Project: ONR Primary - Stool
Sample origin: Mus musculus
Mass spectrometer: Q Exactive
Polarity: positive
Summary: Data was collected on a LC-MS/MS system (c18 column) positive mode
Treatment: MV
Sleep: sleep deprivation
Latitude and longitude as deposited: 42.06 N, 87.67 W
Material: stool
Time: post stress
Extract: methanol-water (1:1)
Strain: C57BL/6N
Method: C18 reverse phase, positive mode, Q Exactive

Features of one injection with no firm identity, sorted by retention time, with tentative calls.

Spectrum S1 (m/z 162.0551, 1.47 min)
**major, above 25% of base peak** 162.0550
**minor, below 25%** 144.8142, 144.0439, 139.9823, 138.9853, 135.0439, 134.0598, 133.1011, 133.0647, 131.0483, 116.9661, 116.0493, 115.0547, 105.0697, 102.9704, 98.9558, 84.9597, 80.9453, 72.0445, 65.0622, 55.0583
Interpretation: Best ion formula, uncertain: C9H8NO2+.

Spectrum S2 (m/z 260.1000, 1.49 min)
**major, above 25% of base peak** 260.1028 [C13H14N3O3+ precursor], 232.1080 [C12H14N3O2+ loss of CO], 141.0660 [C6H9N2O2+ loss of C7H5NO]
**minor, below 25%** 222.1110, 217.0589, 142.0690, 120.0446 [C7H6NO+ loss of C6H8N2O2], 84.0807 [C5H10N+ loss of C8H4N2O3], 70.0652 [C4H8N+ loss of C9H6N2O3]
Interpretation: Best ion formula, uncertain: C13H14N3O3+. Confidence 0.61.

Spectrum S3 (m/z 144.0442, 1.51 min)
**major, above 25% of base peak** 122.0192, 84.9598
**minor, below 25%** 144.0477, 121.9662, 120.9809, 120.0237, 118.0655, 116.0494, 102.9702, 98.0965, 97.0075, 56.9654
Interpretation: Best ion formula, uncertain: C9H6NO+. This scan alone may not settle the call. Much of the strong signal is not assigned to this ion.

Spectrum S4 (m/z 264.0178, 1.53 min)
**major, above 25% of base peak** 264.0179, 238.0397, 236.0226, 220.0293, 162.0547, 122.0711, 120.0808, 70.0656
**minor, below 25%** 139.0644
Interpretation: Neutral losses: CO to 236.0226, CO2 to 220.0293. Low-mass fragments fit 70.0656 C4H8N+.

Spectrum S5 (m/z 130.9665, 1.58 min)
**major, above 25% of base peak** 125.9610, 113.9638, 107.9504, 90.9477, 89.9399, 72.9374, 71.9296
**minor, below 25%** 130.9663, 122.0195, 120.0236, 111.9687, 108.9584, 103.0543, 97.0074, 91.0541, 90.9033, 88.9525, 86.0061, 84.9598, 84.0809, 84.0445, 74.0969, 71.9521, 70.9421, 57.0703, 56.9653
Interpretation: Likely inorganic or metal-containing ion. Confidence 0.80.

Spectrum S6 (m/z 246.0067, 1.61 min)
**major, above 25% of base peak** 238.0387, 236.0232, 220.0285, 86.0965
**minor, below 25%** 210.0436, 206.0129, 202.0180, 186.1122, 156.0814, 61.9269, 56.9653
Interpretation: Neutral losses: CO2 to 202.0180.

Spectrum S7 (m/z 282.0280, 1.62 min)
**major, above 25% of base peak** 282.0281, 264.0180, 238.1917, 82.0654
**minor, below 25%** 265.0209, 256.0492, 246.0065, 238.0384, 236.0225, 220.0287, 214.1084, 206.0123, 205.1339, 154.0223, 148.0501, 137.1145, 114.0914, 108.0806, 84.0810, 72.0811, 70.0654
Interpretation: Neutral losses: H2O to 264.0180, CO2 to 238.0384. Low-mass fragments fit 114.0914 C6H12NO+, 82.0654 C5H8N+.

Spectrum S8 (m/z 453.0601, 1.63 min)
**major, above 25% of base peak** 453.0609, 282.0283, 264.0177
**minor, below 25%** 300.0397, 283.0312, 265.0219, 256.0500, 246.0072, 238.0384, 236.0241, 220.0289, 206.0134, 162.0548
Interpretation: Candidate ion formulas, none certain: C18H17N2O10S+ 0.25.

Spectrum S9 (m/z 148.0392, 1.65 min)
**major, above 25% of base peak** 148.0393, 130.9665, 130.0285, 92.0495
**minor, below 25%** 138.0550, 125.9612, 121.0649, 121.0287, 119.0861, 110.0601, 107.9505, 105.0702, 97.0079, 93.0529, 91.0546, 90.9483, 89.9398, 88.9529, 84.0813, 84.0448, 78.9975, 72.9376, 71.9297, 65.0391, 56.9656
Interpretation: The ion is C8H6NO2+.

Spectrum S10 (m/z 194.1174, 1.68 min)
**major, above 25% of base peak** 194.1175 [C11H16NO2+ precursor], 135.0440 [C8H7O2+ loss of C3H9N]
**minor, below 25%** 136.0476, 107.0491 [C7H7O+ loss of C4H9NO], 58.0656 [C3H8N+ loss of C8H8O2]
Interpretation: C11H16NO2+; most likely C11H16NO2 as [M]+. No structure assigned. Confidence 0.88.
Possible structures for C11H16NO2 [M]+ (probability): 50% (4-carboxyphenyl)methyl-trimethylazanium, C[N+](C)(C)Cc1ccc(C(=O)O)cc1 | 6% (3-carboxyphenyl)methyl-trimethylazanium, C[N+](C)(C)Cc1cccc(C(=O)O)c1 | 44% none of these

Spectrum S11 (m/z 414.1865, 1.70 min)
**major, above 25% of base peak** 156.0769 [C6H10N3O2+], 110.0714 [C5H8N3+]
**minor, below 25%** 368.2194, 280.8670, 207.0264, 59.9861
Interpretation: Best ion formula, uncertain: C18H28N3O8+. This scan alone may not settle the call. Confidence 0.80.
Possible structures for C18H27N3O8 [M+H]+ (probability): 9% CC(C)OC(=O)CC(O)(CC(=O)NC(Cc1cnc[nH]1)C(=O)O)C(=O)OC(C)C (in silico) | 4% CC(C)OC(=O)CC(O)(CC(=O)OC(C)C)C(=O)NC(Cc1cnc[nH]1)C(=O)O (in silico) | 87% none of these

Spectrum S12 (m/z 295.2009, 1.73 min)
**major, above 25% of base peak** 295.2011 [C16H27N2O3+ precursor], 278.1747 [C16H24NO3+ loss of NH3], 206.1174 [C12H16NO2+ loss of C4H11NO]
**minor, below 25%** 207.1208, 196.1333 [C11H18NO2+ loss of C5H9NO], 149.0597 [C9H9O2+ loss of C7H18N2O], 107.0490 [C7H7O+ loss of C9H20N2O2], 102.0919, 97.0531, 91.8971
Interpretation: The ion is C16H27N2O3+. This scan alone may not settle the call. Confidence 0.95.

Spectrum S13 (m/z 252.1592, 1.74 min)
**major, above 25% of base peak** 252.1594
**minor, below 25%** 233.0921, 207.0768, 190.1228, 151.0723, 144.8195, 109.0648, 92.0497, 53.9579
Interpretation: Best ion formula, uncertain: C14H22NO3+.

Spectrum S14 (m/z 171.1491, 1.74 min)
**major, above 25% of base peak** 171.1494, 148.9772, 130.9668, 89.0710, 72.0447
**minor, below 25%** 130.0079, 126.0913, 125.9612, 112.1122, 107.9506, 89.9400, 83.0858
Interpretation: Best ion formula, uncertain: C9H19N2O+.

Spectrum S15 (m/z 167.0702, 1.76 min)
**major, above 25% of base peak** 167.0704 [C9H11O3+ precursor], 139.0754 [C8H11O2+ loss of CO], 138.0912, 121.0284 [C7H5O2+ loss of C2H6O], 84.9598
**minor, below 25%** 149.0965, 149.0596 [C9H9O2+ loss of H2O], 143.9660, 142.9670, 139.9822, 125.0236 [C6H5O3+ loss of C3H6], 121.1011, 121.0649 [C8H9O+ loss of CH2O2], 116.9664, 111.0442 [C6H7O2+ loss of C3H4O], 107.0857, 105.0698 [C8H9+ loss of CH2O3], 102.9704, 96.1322, 95.0854 [C7H11+ loss of C2O3], 93.0700 [C7H9+ loss of C2H2O3], 79.0544 [C6H7+ loss of C3H4O3]
Interpretation: C9H11O3+; most likely C9H10O3 as [M+H]+. No structure assigned. Confidence 0.85.
Possible structures for C9H10O3 [M+H]+ (probability): 4% 3-phenyllactic acid, O=C(O)C(O)Cc1ccccc1 | 4% 2-(4-hydroxyphenyl)propionic acid, CC(C(=O)O)c1ccc(O)cc1 | 4% 3-(4-hydroxyphenyl)propionic acid, O=C(O)CCc1ccc(O)cc1 | 88% none of these

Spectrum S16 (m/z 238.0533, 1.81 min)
**major, above 25% of base peak** 238.0534 [C11H12NO3S+ precursor], 192.0474 [C10H10NOS+ loss of CH2O2]
**minor, below 25%** 210.7749, 179.1179, 161.0322, 150.0374 [C8H8NS+ loss of C3H4O3], 84.9599
Interpretation: C11H12NO3S+; most likely C11H11NO3S as [M+H]+. No structure assigned. This scan alone may not settle the call. Confidence 0.73.
